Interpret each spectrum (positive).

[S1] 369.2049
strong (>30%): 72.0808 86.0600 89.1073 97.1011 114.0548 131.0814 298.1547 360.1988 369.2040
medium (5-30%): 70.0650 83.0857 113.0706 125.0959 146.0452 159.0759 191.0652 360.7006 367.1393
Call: Small ions: 159.0759 C6H11N2O3+, 131.0814 C5H11N2O2+, 114.0548 C5H8NO2+, 113.0706 C5H9N2O+, 97.1011 C7H13+, 89.1073 C4H13N2+, 86.0600 C4H8NO+, 83.0857 C6H11+, 72.0808 C4H10N+, 70.0650 C4H8N+. tR 8.2 min.

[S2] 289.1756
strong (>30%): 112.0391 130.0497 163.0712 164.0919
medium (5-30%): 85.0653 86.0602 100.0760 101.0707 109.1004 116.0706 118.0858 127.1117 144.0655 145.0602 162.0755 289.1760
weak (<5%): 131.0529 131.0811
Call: C13H25N2O5+; most likely C13H24N2O5 as [M+H]+. No structure assigned. tR 7.4 min.
Peak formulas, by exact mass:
- 85.0653 = C5H9O+
- 86.0602 = C4H8NO+
- 100.0760 = C5H10NO+ (C8H15NO4 lost)
- 101.0707 = C4H9N2O+ (C9H16O4 lost)
- 109.1004 = C8H13+ (C5H12N2O5 lost)
- 112.0391 = C5H6NO2+ (C8H19NO3 lost)
- 116.0706 = C5H10NO2+ (C8H15NO3 lost)
- 118.0858 = C5H12NO2+ (C8H13NO3 lost)
- 127.1117 = C8H15O+ (C5H10N2O4 lost)
- 130.0497 = C5H8NO3+ (C8H17NO2 lost)
- 131.0811 = C5H11N2O2+ (C8H14O3 lost)
- 144.0655 = C6H10NO3+ (C7H15NO2 lost)
- 145.0602 = C5H9N2O3+ (C8H16O2 lost)
- 162.0755 = C6H12NO4+ (C7H13NO lost)
- 163.0712 = C5H11N2O4+ (C8H14O lost)
- 164.0919 = C6H14NO4+ (C7H11NO lost)
- 289.1760 = precursor

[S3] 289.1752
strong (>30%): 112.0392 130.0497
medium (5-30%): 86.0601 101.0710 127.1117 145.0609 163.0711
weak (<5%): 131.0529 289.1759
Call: C13H25N2O5+; most likely C13H24N2O5 as [M+H]+. No structure assigned. tR 7.6 min.
Peak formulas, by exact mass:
- 86.0601 = C4H8NO+
- 101.0710 = C4H9N2O+ (C9H16O4 lost)
- 112.0392 = C5H6NO2+ (C8H19NO3 lost)
- 127.1117 = C8H15O+ (C5H10N2O4 lost)
- 130.0497 = C5H8NO3+ (C8H17NO2 lost)
- 145.0609 = C5H9N2O3+ (C8H16O2 lost)
- 163.0711 = C5H11N2O4+ (C8H14O lost)
- 289.1759 = precursor

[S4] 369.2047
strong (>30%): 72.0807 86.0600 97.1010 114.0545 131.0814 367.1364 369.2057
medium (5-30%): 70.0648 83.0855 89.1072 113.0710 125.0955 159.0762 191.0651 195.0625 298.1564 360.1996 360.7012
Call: Small ions: 159.0762 C6H11N2O3+, 131.0814 C5H11N2O2+, 114.0545 C5H8NO2+, 113.0710 C5H9N2O+, 97.1010 C7H13+, 89.1072 C4H13N2+, 86.0600 C4H8NO+, 83.0855 C6H11+, 72.0807 C4H10N+, 70.0648 C4H8N+. tR 7.9 min.

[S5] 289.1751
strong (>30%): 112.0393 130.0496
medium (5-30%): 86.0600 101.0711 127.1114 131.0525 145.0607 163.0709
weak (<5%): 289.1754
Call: C13H25N2O5+; most likely C13H24N2O5 as [M+H]+. No structure assigned. tR 7.6 min.
Peak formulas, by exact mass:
- 86.0600 = C4H8NO+
- 101.0711 = C4H9N2O+ (C9H16O4 lost)
- 112.0393 = C5H6NO2+ (C8H19NO3 lost)
- 127.1114 = C8H15O+ (C5H10N2O4 lost)
- 130.0496 = C5H8NO3+ (C8H17NO2 lost)
- 145.0607 = C5H9N2O3+ (C8H16O2 lost)
- 163.0709 = C5H11N2O4+ (C8H14O lost)
- 289.1754 = precursor

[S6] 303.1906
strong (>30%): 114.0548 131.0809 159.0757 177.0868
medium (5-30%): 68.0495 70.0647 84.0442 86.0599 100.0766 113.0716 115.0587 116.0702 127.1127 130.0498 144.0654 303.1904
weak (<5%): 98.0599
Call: C14H27N2O5+; most likely C14H26N2O5 as [M+H]+. No structure assigned. Class: Carboxylic acids and derivatives. tR 8.1 min.
Peak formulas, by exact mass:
- 68.0495 = C4H6N+
- 70.0647 = C4H8N+
- 84.0442 = C4H6NO+
- 86.0599 = C4H8NO+
- 98.0599 = C5H8NO+
- 100.0766 = C5H10NO+
- 113.0716 = C5H9N2O+ (C9H18O4 lost)
- 114.0548 = C5H8NO2+ (C9H19NO3 lost)
- 116.0702 = C5H10NO2+ (C9H17NO3 lost)
- 127.1127 = C8H15O+ (C6H12N2O4 lost)
- 130.0498 = C5H8NO3+ (C9H19NO2 lost)
- 131.0809 = C5H11N2O2+ (C9H16O3 lost)
- 144.0654 = C6H10NO3+ (C8H17NO2 lost)
- 159.0757 = C6H11N2O3+ (C8H16O2 lost)
- 177.0868 = C6H13N2O4+ (C8H14O lost)
- 303.1904 = precursor

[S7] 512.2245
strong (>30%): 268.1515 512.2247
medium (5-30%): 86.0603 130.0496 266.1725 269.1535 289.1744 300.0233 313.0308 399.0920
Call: Small ions: 130.0496 C5H8NO3+, 86.0603 C4H8NO+. tR 7.7 min.

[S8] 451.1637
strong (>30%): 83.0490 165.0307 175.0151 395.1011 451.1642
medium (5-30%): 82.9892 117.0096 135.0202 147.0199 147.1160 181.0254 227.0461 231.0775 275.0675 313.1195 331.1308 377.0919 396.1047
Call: Tentative composition C19H33O8P2+. tR 8.3 min.
Peak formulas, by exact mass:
- 82.9892 = H4O3P+
- 83.0490 = C5H7O+
- 135.0202 = C4H8O3P+
- 147.0199 = C5H8O3P+
- 147.1160 = C11H15+
- 165.0307 = C5H10O4P+
- 175.0151 = C6H8O4P+
- 181.0254 = C5H10O5P+
- 227.0461 = C10H12O4P+
- 231.0775 = C10H16O4P+
- 313.1195 = C15H22O5P+ (C4H11O3P lost)
- 377.0919 = C15H23O7P2+ (C4H10O lost)
- 395.1011 = C15H25O8P2+ (C4H8 lost)
- 451.1642 = precursor

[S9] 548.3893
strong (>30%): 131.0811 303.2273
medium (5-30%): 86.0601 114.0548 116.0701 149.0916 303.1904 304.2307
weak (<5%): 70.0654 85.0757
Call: Formula candidates: C27H54N3O8+ (91% of fragment height). Small ions: 149.0916 C5H13N2O3+, 131.0811 C5H11N2O2+, 116.0701 C5H10NO2+, 114.0548 C5H8NO2+, 86.0601 C4H8NO+. tR 7.6 min.

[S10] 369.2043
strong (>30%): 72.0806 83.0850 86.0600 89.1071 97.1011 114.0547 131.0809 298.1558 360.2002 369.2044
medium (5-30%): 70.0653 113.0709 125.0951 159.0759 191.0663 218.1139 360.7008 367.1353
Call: Small ions: 159.0759 C6H11N2O3+, 131.0809 C5H11N2O2+, 114.0547 C5H8NO2+, 113.0709 C5H9N2O+, 97.1011 C7H13+, 89.1071 C4H13N2+, 86.0600 C4H8NO+, 83.0850 C6H11+, 72.0806 C4H10N+, 70.0653 C4H8N+. Commonly read as 70.0653 (proline immonium), though other structures fit. tR 8.1 min.

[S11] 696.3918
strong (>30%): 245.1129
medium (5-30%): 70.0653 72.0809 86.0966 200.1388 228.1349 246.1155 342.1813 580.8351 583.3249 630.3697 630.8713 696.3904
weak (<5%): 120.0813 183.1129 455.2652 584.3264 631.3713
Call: Small ions: 86.0966 C5H12N+, 72.0809 C4H10N+, 70.0653 C4H8N+. tR 7.7 min.

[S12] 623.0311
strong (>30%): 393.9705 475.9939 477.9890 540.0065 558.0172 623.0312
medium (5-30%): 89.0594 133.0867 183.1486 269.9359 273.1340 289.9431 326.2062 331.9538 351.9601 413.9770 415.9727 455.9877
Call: Small ions: 133.0867 C6H13O3+, 89.0594 C4H9O2+. Commonly read as 89.0594 (polyethylene glycol unit), though other structures fit. tR 8.4 min.

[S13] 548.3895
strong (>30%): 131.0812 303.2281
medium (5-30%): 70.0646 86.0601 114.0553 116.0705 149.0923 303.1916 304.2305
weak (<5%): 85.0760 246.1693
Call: Formula candidates: C27H54N3O8+ (91% of fragment height). Small ions: 131.0812 C5H11N2O2+, 116.0705 C5H10NO2+, 114.0553 C5H8NO2+, 86.0601 C4H8NO+, 70.0646 C4H8N+. tR 7.7 min.

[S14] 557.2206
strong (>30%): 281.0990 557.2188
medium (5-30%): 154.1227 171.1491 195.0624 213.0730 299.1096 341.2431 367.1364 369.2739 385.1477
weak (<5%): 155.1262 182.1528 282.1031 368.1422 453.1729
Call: Likely CC(O)CC(=O)OC(C)CC(=O)OC(C)CC(=O)OC(C)CC(=O)OC(C)CC(=O)OC(C)CC(=O)O (C24H38O13, [M+Na]+). tR 8.3 min.
Peak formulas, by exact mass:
- 195.0624 = C8H12NaO4+
- 213.0730 = C8H14NaO5+
- 281.0990 = C12H18NaO6+
- 299.1096 = C12H20NaO7+
- 557.2188 = precursor
Ranked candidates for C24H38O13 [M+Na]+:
- CC(O)CC(=O)OC(C)CC(=O)OC(C)CC(=O)OC(C)CC(=O)OC(C)CC(=O)OC(C)CC(=O)O 76%
- not listed 24%

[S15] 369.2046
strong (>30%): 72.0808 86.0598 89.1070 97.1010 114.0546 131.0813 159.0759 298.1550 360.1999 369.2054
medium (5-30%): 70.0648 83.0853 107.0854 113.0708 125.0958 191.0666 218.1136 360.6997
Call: Small ions: 159.0759 C6H11N2O3+, 131.0813 C5H11N2O2+, 114.0546 C5H8NO2+, 113.0708 C5H9N2O+, 107.0854 C8H11+, 97.1010 C7H13+, 89.1070 C4H13N2+, 86.0598 C4H8NO+, 83.0853 C6H11+, 72.0808 C4H10N+, 70.0648 C4H8N+. tR 8.4 min.

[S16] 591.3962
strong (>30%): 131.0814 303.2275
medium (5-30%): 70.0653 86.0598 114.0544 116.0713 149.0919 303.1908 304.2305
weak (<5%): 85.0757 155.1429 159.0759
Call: Small ions: 149.0919 C5H13N2O3+, 131.0814 C5H11N2O2+, 116.0713 C5H10NO2+, 114.0544 C5H8NO2+, 86.0598 C4H8NO+, 70.0653 C4H8N+. tR 7.6 min.

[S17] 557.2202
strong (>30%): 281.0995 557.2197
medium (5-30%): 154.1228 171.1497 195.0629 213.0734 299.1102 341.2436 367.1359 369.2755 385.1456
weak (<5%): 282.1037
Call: Likely CC(O)CC(=O)OC(C)CC(=O)OC(C)CC(=O)OC(C)CC(=O)OC(C)CC(=O)OC(C)CC(=O)O (C24H38O13, [M+Na]+). Class: Carboxylic acids and derivatives. tR 8.3 min.
Peak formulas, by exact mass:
- 195.0629 = C8H12NaO4+
- 213.0734 = C8H14NaO5+
- 281.0995 = C12H18NaO6+
- 299.1102 = C12H20NaO7+
- 367.1359 = C16H24NaO8+ (C8H14O5 lost)
- 385.1456 = C16H26NaO9+ (C8H12O4 lost)
- 557.2197 = precursor
Ranked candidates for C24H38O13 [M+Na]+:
- CC(O)CC(=O)OC(C)CC(=O)OC(C)CC(=O)OC(C)CC(=O)OC(C)CC(=O)OC(C)CC(=O)O 76%
- not listed 24%

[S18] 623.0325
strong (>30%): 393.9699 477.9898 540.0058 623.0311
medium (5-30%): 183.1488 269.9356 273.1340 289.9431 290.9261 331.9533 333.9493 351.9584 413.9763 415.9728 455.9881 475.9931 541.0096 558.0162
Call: Unknown. tR 8.4 min.

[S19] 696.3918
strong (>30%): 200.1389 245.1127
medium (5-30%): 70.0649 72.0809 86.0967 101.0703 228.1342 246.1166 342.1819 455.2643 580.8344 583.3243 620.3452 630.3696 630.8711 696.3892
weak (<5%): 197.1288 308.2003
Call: Small ions: 101.0703 C4H9N2O+, 86.0967 C5H12N+, 72.0809 C4H10N+, 70.0649 C4H8N+. Commonly read as 70.0649 (proline immonium), though other structures fit. tR 7.6 min.

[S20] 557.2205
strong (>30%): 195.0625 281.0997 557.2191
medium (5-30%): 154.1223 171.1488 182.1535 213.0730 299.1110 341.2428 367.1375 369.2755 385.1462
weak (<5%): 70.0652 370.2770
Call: Likely CC(O)CC(=O)OC(C)CC(=O)OC(C)CC(=O)OC(C)CC(=O)OC(C)CC(=O)OC(C)CC(=O)O (C24H38O13, [M+Na]+). Class: Carboxylic acids and derivatives. tR 8.0 min.
Peak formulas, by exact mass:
- 195.0625 = C8H12NaO4+
- 213.0730 = C8H14NaO5+
- 281.0997 = C12H18NaO6+
- 385.1462 = C16H26NaO9+ (C8H12O4 lost)
- 557.2191 = precursor
Ranked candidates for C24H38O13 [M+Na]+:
- CC(O)CC(=O)OC(C)CC(=O)OC(C)CC(=O)OC(C)CC(=O)OC(C)CC(=O)OC(C)CC(=O)O 74%
- not listed 26%

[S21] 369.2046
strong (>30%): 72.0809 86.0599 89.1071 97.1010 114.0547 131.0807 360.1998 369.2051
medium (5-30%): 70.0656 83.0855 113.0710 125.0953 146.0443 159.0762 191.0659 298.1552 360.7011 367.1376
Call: Small ions: 159.0762 C6H11N2O3+, 131.0807 C5H11N2O2+, 114.0547 C5H8NO2+, 113.0710 C5H9N2O+, 97.1010 C7H13+, 89.1071 C4H13N2+, 86.0599 C4H8NO+, 83.0855 C6H11+, 72.0809 C4H10N+, 70.0656 C4H8N+. tR 8.2 min.

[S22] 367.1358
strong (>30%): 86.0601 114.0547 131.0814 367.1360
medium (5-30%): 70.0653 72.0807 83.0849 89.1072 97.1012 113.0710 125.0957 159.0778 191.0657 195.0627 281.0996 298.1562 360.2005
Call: Formula candidates: C14H19N6O6+ (81% of fragment height). Small ions: 131.0814 C5H11N2O2+, 114.0547 C5H8NO2+, 113.0710 C5H9N2O+, 97.1012 C7H13+, 89.1072 C4H13N2+, 86.0601 C4H8NO+, 83.0849 C6H11+, 72.0807 C4H10N+, 70.0653 C4H8N+. Commonly read as 70.0653 (proline immonium), though other structures fit. tR 7.9 min.

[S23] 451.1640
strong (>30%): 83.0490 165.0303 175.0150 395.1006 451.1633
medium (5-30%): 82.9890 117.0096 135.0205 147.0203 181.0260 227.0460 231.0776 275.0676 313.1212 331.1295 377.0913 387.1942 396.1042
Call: Tentative composition C19H33O8P2+. tR 8.3 min.
Peak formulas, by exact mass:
- 82.9890 = H4O3P+
- 83.0490 = C5H7O+
- 135.0205 = C4H8O3P+
- 147.0203 = C5H8O3P+
- 165.0303 = C5H10O4P+
- 175.0150 = C6H8O4P+
- 181.0260 = C5H10O5P+
- 227.0460 = C10H12O4P+
- 231.0776 = C10H16O4P+
- 313.1212 = C15H22O5P+ (C4H11O3P lost)
- 377.0913 = C15H23O7P2+ (C4H10O lost)
- 395.1006 = C15H25O8P2+ (C4H8 lost)
- 451.1633 = precursor

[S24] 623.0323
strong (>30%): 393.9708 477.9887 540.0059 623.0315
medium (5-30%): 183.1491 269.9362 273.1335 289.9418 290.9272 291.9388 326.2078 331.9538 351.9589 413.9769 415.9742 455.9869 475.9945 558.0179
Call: Unassigned. tR 8.4 min.

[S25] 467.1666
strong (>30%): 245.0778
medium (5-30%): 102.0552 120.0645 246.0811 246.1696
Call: Tentative composition C24H28NaO8+. tR 7.8 min.
Peak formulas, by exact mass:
- 245.0778 = C12H14NaO4+

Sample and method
Species: Burkholderia cenocepacia
Mass spectrometer: impact II
Preparation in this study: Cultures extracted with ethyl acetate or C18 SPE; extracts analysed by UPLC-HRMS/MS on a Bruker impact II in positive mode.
Genotype: wild type
Extract: C18 SPE
Medium: M9 minimal medium
Method: positive mode, impact II
Strain: K56-2
Study: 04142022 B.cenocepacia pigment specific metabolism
